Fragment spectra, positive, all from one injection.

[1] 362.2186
1) 57.0344 = 40 [C3H5O+]
2) 59.0613 = 473
3) 69.0707 = 109 [C5H9+]
4) 71.0500 = 31
5) 73.0657 = 34
6) 74.0975 = 35
7) 75.0449 = 39
8) 81.0706 = 34
9) 85.0293 = 29
10) 85.0656 = 140 [C5H9O+]
11) 88.1128 = 301
12) 93.0708 = 36
13) 95.0863 = 39
14) 97.0656 = 227 [C6H9O+]
15) 99.0447 = 282 [C5H7O2+]
16) 101.0606 = 98 [C5H9O2+]
17) 102.1285 = 999
18) 109.1018 = 29
19) 111.0811 = 102 [C7H11O+]
20) 113.0600 = 48 [C6H9O2+]
21) 115.0758 = 40 [C6H11O2+]
22) 123.0808 = 86 [C8H11O+]
23) 137.0962 = 35
24) 157.0865 = 29
25) 285.0010 = 49
26) 321.1319 = 47
27) 331.0058 = 48
28) 362.2196 = 132 [C17H32NO7+ precursor]
Best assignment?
Best ion formula, uncertain: C17H32NO7+. This scan alone may not settle the call. Eluted at 121 s.

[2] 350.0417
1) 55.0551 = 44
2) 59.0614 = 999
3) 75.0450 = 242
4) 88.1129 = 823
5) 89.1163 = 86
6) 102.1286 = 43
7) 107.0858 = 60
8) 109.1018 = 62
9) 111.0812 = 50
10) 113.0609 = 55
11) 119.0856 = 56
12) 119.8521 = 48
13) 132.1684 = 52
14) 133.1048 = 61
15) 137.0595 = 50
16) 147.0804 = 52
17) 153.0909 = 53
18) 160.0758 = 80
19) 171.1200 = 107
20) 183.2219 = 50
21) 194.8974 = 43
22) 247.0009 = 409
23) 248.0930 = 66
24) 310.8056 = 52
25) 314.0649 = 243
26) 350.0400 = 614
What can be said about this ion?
Precursor loses HCl to 314.0649. Fragments with one fitting formula: 113.0609 C6H9O2+, 109.1018 C8H13+, 107.0858 C8H11+, 88.1129 C5H14N+, 75.0450 C3H7O2+, 59.0614 C2H7N2+. Eluted at 121 s.

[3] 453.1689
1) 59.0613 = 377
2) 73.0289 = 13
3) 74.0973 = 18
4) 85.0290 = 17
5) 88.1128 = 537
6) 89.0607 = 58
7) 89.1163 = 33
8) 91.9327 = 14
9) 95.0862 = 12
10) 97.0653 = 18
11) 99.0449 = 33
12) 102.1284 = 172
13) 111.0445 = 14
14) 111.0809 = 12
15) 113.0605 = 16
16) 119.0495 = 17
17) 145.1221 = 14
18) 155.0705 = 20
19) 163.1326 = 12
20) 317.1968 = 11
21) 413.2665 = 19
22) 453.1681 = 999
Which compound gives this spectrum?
Fragments with one fitting formula: 102.1284 C6H16N+, 89.0607 C4H9O2+, 88.1128 C5H14N+, 59.0613 C2H7N2+. Eluted at 122 s.

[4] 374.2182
1) 59.0613 = 628
2) 67.0551 = 25
3) 74.0973 = 117
4) 81.0708 = 185 [C6H9+]
5) 84.0817 = 217
6) 88.1128 = 999
7) 89.1163 = 64
8) 91.9305 = 94
9) 95.0862 = 27
10) 99.0446 = 24
11) 102.1284 = 135
12) 103.0396 = 207 [C4H7O3+]
13) 113.0606 = 27
14) 115.0398 = 83 [C5H7O3+]
15) 119.0494 = 178 [C8H7O+]
16) 123.1174 = 283 [C9H15+]
17) 127.0760 = 29
18) 159.0650 = 21
19) 160.0972 = 884 [C7H14NO3+]
20) 161.1007 = 36
21) 186.1125 = 26
22) 216.1238 = 125 [C10H18NO4+]
23) 374.2182 = 560 [C18H32NO7+ precursor]
Annotation?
Best ion formula, uncertain: C18H32NO7+. The call may need more than this one scan. Eluted at 122 s.

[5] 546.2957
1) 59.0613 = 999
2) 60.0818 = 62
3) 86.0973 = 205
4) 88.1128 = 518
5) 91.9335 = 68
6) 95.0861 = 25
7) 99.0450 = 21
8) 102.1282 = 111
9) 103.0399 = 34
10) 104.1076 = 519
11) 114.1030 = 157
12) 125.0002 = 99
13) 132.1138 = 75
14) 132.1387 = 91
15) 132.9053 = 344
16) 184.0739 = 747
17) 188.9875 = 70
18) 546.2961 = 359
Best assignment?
Fragments with one fitting formula: 132.1387 C7H18NO+, 132.1138 C5H14N3O+, 104.1076 C5H14NO+, 102.1282 C6H16N+, 88.1128 C5H14N+, 86.0973 C5H12N+, 60.0818 C3H10N+, 59.0613 C2H7N2+. Often a marker: 104.1076 (choline); isomers are possible. Eluted at 122 s.

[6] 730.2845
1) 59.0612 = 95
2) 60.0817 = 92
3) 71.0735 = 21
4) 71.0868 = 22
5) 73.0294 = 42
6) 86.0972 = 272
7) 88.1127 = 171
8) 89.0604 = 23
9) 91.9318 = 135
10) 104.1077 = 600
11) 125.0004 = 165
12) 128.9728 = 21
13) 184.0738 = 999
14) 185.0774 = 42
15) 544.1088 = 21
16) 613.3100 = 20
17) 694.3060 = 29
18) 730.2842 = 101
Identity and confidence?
Fragments with one fitting formula: 104.1077 C5H14NO+, 88.1127 C5H14N+, 86.0972 C5H12N+, 60.0817 C3H10N+, 59.0612 C2H7N2+. Often a marker: 104.1077 (choline); isomers are possible. Eluted at 122 s.

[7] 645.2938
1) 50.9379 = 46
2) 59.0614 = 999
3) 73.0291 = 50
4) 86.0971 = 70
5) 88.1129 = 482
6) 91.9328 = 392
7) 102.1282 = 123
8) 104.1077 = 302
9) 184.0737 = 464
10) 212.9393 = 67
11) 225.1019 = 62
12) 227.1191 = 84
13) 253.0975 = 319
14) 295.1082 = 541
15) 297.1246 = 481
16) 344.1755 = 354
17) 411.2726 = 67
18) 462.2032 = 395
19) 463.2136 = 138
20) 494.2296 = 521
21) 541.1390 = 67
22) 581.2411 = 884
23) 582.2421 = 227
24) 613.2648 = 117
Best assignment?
Fragments with one fitting formula: 104.1077 C5H14NO+, 102.1282 C6H16N+, 88.1129 C5H14N+, 86.0971 C5H12N+, 73.0291 C3H5O2+, 59.0614 C2H7N2+. Often a marker: 104.1077 (choline); isomers are possible. Eluted at 122 s.

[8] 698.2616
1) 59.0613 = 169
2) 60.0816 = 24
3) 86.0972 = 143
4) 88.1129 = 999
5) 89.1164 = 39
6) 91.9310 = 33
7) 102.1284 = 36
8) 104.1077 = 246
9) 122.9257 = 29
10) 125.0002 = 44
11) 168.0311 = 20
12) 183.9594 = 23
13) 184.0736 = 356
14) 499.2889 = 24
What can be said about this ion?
Fragments with one fitting formula: 104.1077 C5H14NO+, 88.1129 C5H14N+, 86.0972 C5H12N+, 59.0613 C2H7N2+. Often a marker: 104.1077 (choline); isomers are possible. Eluted at 122 s.

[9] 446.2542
1) 59.0613 = 98
2) 69.0344 = 62 [C4H5O+]
3) 71.0865 = 25
4) 83.0501 = 22
5) 85.0293 = 21
6) 85.1019 = 25
7) 88.1129 = 70
8) 91.0549 = 22
9) 102.1284 = 45
10) 107.0862 = 113 [C8H11+]
11) 111.0445 = 28
12) 119.0498 = 111 [C8H7O+]
13) 119.0861 = 999 [C9H11+]
14) 120.0894 = 79
15) 129.0552 = 32
16) 133.0655 = 27
17) 135.0809 = 282 [C9H11O+]
18) 136.0843 = 20
19) 147.0657 = 22
20) 149.0237 = 265 [C8H5O3+]
21) 167.0343 = 34
22) 281.1393 = 45 [C15H21O5+]
23) 415.2127 = 138 [C24H31O6+ (loss of CH5N)]
24) 416.2160 = 34
Annotation?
Ion C25H36NO6+, likely [M+NH4]+ of C25H32O6; structure open. This scan alone may not settle the call. Eluted at 123 s.
Chance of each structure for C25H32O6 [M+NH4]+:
- Cc1ccc(C2OC(C(O)CO)C3OC(c4ccc(C)c(C)c4)OC(C)C3O2)cc1C, p=12%
- Cc1ccc(C2OC3COC(c4ccc(C(C)C)cc4)OC3C(C(O)CO)O2)cc1C, p=8%
- Cc1ccc(C2OCC3OC(c4ccc(C(C)C)cc4)OC(C(O)CO)C3O2)cc1C, p=5%
- none of these, p=75%

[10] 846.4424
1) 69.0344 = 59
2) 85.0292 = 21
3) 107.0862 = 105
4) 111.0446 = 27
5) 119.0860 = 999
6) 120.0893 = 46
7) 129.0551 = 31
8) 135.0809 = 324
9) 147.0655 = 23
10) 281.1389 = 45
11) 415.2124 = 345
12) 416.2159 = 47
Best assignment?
Fragments with one fitting formula: 119.0860 C9H11+, 107.0862 C8H11+, 69.0344 C4H5O+. Eluted at 124 s.

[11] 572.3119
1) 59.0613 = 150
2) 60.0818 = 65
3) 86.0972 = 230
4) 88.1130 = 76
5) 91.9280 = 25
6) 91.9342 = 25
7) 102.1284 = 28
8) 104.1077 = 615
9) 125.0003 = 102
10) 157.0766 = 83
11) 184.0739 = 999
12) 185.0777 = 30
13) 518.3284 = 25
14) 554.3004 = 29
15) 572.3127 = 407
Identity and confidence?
Fragments with one fitting formula: 157.0766 C10H9N2+, 104.1077 C5H14NO+, 88.1130 C5H14N+, 86.0972 C5H12N+, 60.0818 C3H10N+, 59.0613 C2H7N2+. Often a marker: 104.1077 (choline); isomers are possible. Eluted at 125 s.

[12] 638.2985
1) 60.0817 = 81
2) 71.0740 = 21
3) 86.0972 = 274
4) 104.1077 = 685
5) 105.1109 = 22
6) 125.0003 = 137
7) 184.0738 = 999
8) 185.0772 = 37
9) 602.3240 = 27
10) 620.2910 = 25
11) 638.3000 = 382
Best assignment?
Fragments with one fitting formula: 104.1077 C5H14NO+, 86.0972 C5H12N+, 60.0817 C3H10N+. Often a marker: 104.1077 (choline); isomers are possible. Eluted at 125 s.

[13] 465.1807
1) 57.0709 = 95 [C4H9+]
2) 59.0613 = 78
3) 71.0499 = 71 [C4H7O+]
4) 83.0499 = 421 [C5H7O+]
5) 88.1128 = 999
6) 89.1161 = 247
7) 97.0056 = 74 [CH6O3P+]
8) 101.0604 = 50 [C5H9O2+]
9) 117.0105 = 454
10) 147.0210 = 163 [C5H8O3P+]
11) 147.1171 = 47 [C11H15+]
12) 165.0316 = 139 [C5H10O4P+]
13) 175.0158 = 597 [C6H8O4P+]
14) 181.0264 = 195 [C5H10O5P+]
15) 227.0473 = 78 [C10H12O4P+]
16) 231.0787 = 69 [C10H16O4P+]
17) 275.0685 = 123
18) 313.1212 = 95 [C15H22O5P+]
19) 321.0298 = 114 [C11H15O7P2+]
20) 331.1311 = 764
21) 332.1346 = 96
22) 369.1841 = 57 [C19H30O5P+ (loss of CH5O3P)]
23) 377.0919 = 400 [C15H23O7P2+ (loss of C5H12O)]
24) 387.1936 = 275
25) 409.1184 = 413 [C16H27O8P2+ (loss of C4H8)]
26) 433.1548 = 417 [C19H31O7P2+ (loss of CH4O)]
27) 434.1587 = 68
28) 465.1813 = 351 [C20H35O8P2+ precursor]
What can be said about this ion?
Best ion formula, uncertain: C20H35O8P2+. Another ion of the same compound would help confirm this. Eluted at 126 s.

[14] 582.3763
1) 59.0613 = 244
2) 60.0817 = 91 [C3H10N+]
3) 86.0973 = 242 [C5H12N+]
4) 88.1129 = 203 [C5H14N+]
5) 91.9316 = 65
6) 102.1285 = 256 [C6H16N+]
7) 103.1318 = 21
8) 104.1077 = 521 [C5H14NO+]
9) 116.1442 = 84 [C7H18N+]
10) 117.1477 = 25
11) 118.1234 = 168 [C6H16NO+]
12) 124.9999 = 103 [C2H6O4P+]
13) 184.0739 = 999
14) 344.3140 = 22
15) 388.3432 = 68 [C22H46NO4+]
16) 432.3684 = 46 [C24H50NO5+]
17) 518.3262 = 291 [C26H49NO7P+ (loss of C2H8O2)]
18) 519.3281 = 71
19) 550.3525 = 191 [C27H53NO8P+ (loss of CH4O)]
20) 551.3524 = 24
Which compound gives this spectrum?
A weak lead: PC 20:0;O, C28H56NO9P, [M+H]+. Eluted at 126 s.

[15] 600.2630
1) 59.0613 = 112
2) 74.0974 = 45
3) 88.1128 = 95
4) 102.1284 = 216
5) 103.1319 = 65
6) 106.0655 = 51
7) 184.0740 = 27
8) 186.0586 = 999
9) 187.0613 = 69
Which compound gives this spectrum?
Fragments with one fitting formula: 106.0655 C7H8N+, 102.1284 C6H16N+, 88.1128 C5H14N+, 59.0613 C2H7N2+. Eluted at 126 s.

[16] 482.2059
1) 57.0708 = 48 [C4H9+]
2) 71.0500 = 40
3) 83.0499 = 262 [C5H7O+]
4) 97.0056 = 35
5) 101.0604 = 39
6) 117.0105 = 246
7) 147.0209 = 97 [C5H8O3P+]
8) 147.1172 = 40 [C11H15+]
9) 165.0316 = 77 [C5H10O4P+]
10) 175.0158 = 330 [C6H8O4P+]
11) 181.0264 = 159 [C5H10O5P+]
12) 227.0471 = 57 [C10H12O4P+]
13) 231.0786 = 51 [C10H16O4P+]
14) 275.0683 = 78
15) 313.1204 = 47 [C15H22O5P+]
16) 321.0294 = 65
17) 331.1311 = 575
18) 332.1345 = 76
19) 369.1835 = 58 [C19H30O5P+]
20) 377.0921 = 209
21) 387.1938 = 227
22) 388.1975 = 41
23) 408.1067 = 33
24) 409.1178 = 116 [C16H27O8P2+ (loss of C4H11N)]
25) 433.1549 = 383 [C19H31O7P2+ (loss of CH7NO)]
26) 434.1582 = 63
27) 465.1813 = 999 [C20H35O8P2+ (loss of NH3)]
28) 466.1848 = 155
Identity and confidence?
Best ion formula, uncertain: C20H38NO8P2+. Eluted at 127 s.

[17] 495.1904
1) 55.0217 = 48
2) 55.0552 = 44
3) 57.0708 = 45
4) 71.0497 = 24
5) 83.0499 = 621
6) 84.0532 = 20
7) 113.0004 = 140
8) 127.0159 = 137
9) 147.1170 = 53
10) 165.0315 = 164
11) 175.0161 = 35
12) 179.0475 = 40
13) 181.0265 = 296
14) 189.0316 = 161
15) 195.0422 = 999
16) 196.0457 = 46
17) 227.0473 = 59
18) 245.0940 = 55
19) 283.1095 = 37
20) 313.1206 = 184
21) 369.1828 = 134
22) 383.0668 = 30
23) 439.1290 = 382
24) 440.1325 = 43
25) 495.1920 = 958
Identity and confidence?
Formula candidates: C21H37O9P2+, score 0.22. Precursor loses C4H8 to 439.1290. Eluted at 128 s.

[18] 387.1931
1) 57.0708 = 68 [C4H9+]
2) 71.0500 = 138 [C4H7O+]
3) 83.0499 = 229 [C5H7O+]
4) 101.0603 = 87 [C5H9O2+]
5) 147.1172 = 23
6) 175.0157 = 914
7) 176.0192 = 37
8) 181.0261 = 21
9) 227.0471 = 53 [C12H7N2O3+]
10) 231.0783 = 105 [C12H11N2O3+]
11) 275.0682 = 163 [C13H11N2O5+]
12) 331.1309 = 999 [C17H19N2O5+ (loss of C4H8)]
13) 332.1343 = 120
14) 387.1937 = 420 [C21H27N2O5+ precursor]
Best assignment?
Best ion formula, uncertain: C21H27N2O5+. Eluted at 128 s.

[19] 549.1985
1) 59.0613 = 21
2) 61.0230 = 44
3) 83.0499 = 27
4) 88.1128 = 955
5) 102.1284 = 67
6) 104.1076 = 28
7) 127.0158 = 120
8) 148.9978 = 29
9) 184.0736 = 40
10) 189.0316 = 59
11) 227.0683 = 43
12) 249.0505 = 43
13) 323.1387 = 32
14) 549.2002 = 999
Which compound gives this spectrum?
Best ion formula, uncertain: C22H40NaO10P2+. Another ion of the same compound would help confirm this. Eluted at 129 s.

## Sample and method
Source: Homo sapiens
Acquired on: Q-Exactive
Preparation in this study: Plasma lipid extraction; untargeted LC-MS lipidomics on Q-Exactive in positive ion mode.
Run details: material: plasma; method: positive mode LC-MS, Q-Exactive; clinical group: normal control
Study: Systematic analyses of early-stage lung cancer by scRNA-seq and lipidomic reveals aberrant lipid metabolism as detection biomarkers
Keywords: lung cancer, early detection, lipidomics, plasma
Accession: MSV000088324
